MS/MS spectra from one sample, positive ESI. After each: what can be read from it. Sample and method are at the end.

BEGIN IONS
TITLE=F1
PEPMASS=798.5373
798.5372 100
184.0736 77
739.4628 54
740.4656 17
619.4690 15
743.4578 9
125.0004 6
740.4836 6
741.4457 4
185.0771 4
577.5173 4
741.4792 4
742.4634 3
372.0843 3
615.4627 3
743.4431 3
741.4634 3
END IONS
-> Probably PC 34:1, C42H82NO8P, as [M+K]+. This ion alone may not settle the call. Retention 15.1 min. CE 15.
Peaks:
  577.5173 = C37H69O4+
  739.4628 = C39H73KO8P+ loss of C3H9N
  741.4792 = C39H75KO8P+ loss of C3H7N
  798.5372 = precursor

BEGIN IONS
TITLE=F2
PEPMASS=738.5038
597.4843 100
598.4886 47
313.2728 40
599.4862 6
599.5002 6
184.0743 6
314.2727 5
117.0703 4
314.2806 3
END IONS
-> Ion formula C41H73NO8P+; adduct and structure open. Retention 15.1 min. CE 15.

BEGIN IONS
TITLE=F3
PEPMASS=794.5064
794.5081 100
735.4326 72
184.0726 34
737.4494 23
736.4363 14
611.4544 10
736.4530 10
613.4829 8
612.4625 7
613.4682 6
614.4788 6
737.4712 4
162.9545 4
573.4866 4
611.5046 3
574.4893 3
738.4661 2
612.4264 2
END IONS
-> Probably PC 34:3, C42H78NO8P, as [M+K]+. This ion alone may not settle the call. Retention 15.7 min. CE 15.
Peaks:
  162.9545 = C2H5KO4P+
  573.4866 = C37H65O4+
  735.4326 = C39H69KO8P+ loss of C3H9N
  737.4494 = C39H71KO8P+ loss of C3H7N
  794.5081 = precursor

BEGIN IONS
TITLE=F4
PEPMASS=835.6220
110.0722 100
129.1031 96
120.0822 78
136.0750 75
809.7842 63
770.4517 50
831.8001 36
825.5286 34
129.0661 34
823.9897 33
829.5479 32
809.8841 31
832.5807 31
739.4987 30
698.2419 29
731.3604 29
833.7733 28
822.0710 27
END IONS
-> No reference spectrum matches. Formula: undetermined. By mass alone: 129.1031 C6H13N2O+. The spectrum may be mixed. Retention 15.9 min. CE 15.

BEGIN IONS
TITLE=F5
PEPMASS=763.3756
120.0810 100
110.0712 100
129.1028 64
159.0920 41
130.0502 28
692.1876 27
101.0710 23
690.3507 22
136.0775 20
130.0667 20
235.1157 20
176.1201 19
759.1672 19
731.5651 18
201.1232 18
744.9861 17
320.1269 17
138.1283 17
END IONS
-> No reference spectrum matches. Formula: undetermined. By mass alone: 138.1283 C9H16N+, 130.0502 C5H8NO3+, 120.0810 C8H10N+, 101.0710 C4H9N2O+. The spectrum may be mixed. Retention 16.0 min. CE 15.

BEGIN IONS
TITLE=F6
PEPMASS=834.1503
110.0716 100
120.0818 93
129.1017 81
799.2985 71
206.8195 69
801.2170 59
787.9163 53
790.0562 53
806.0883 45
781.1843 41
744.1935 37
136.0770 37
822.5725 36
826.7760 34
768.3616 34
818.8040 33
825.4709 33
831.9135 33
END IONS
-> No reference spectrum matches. Formula: undetermined. By mass alone: 136.0770 C8H10NO+, 120.0818 C8H10N+. The spectrum may be mixed. Retention 16.0 min. CE 15.

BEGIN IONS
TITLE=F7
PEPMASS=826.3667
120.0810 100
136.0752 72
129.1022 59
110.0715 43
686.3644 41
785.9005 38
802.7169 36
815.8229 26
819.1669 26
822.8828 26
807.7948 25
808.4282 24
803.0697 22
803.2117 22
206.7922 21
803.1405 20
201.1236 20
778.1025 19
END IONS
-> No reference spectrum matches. Formula: undetermined. By mass alone: 120.0810 C8H10N+. The spectrum may be mixed. Retention 16.0 min. CE 15.

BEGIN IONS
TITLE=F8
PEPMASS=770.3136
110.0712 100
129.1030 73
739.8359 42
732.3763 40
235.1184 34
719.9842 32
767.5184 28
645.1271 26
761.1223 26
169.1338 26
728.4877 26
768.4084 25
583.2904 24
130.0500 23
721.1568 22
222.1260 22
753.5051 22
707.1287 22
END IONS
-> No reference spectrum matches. Formula: undetermined. By mass alone: 130.0500 C5H8NO3+, 129.1030 C6H13N2O+. The spectrum may be mixed. Retention 16.1 min. CE 15.

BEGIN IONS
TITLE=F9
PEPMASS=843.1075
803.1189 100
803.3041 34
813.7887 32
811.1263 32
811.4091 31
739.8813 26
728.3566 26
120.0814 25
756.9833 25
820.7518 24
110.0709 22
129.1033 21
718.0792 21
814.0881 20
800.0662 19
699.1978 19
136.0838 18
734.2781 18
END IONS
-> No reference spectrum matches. Formula: undetermined. By mass alone: 129.1033 C6H13N2O+, 120.0814 C8H10N+. The spectrum may be mixed. Retention 16.1 min. CE 15.

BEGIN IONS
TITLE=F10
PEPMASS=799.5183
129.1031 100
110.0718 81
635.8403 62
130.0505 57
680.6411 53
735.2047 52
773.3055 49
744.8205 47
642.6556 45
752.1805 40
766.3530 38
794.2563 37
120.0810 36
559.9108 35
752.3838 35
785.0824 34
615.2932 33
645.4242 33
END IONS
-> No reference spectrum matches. Formula: undetermined. By mass alone: 130.0505 C5H8NO3+, 129.1031 C6H13N2O+, 120.0810 C8H10N+. The spectrum may be mixed. Retention 16.1 min. CE 15.

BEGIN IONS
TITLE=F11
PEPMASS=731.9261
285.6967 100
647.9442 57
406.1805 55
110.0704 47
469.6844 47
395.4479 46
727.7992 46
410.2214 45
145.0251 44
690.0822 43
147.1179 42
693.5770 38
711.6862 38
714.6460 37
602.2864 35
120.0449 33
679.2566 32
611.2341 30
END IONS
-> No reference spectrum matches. Formula: undetermined. By mass alone: 147.1179 C11H15+. The spectrum may be mixed. Retention 16.3 min. CE 15.

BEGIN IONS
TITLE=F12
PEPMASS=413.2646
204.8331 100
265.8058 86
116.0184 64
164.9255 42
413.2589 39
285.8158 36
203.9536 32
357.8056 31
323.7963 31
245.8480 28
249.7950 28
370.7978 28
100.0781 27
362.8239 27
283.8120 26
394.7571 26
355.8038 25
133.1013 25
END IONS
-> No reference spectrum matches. Formula: undetermined. By mass alone: 133.1013 C10H13+. The spectrum may be mixed. Retention 17.5 min. CE 15.

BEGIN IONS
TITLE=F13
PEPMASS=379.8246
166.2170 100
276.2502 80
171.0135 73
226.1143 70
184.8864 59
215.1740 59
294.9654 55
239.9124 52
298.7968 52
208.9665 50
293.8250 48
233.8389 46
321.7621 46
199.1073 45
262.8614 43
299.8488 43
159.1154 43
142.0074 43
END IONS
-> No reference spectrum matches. Formula: undetermined. Precursor loses C3H2O3 to 293.8250. The spectrum may be mixed. Retention 19.0 min. CE 15.

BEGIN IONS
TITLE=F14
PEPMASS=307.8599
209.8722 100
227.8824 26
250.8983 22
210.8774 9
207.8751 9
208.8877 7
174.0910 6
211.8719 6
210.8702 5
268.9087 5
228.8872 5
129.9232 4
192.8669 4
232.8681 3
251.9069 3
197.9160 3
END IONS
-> Reads as inorganic or metal-containing ion. The spectrum may be mixed. Retention 21.7 min. CE 15.

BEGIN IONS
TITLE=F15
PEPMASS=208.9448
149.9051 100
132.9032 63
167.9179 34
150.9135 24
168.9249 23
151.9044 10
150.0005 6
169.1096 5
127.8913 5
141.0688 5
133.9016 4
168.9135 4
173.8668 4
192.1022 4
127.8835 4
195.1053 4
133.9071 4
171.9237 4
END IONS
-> Reads as inorganic or metal-containing ion. Retention 22.3 min. CE 15.

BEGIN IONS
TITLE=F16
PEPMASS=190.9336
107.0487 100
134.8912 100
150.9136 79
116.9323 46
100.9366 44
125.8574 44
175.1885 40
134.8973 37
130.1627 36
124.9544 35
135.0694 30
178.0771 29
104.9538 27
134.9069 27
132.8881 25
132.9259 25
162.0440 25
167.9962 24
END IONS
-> Reads as inorganic or metal-containing ion. This scan alone may not settle the call. Retention 23.1 min. CE 15.

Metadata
MS platform: Waters SYNAPT G2-S
